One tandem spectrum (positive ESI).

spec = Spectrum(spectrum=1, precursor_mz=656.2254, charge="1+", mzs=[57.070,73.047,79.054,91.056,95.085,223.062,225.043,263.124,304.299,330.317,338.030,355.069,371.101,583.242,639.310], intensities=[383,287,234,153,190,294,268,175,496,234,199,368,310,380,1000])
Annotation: Low-mass fragments fit 79.054 C6H7+, 57.070 C4H9+. Elutes at 81 s. Energy setting: 40.

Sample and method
Instrument: Thermo Q Exactive HF-X Orbitrap
Method: data-dependent MS/MS, positive mode
Run type: pooled QC
This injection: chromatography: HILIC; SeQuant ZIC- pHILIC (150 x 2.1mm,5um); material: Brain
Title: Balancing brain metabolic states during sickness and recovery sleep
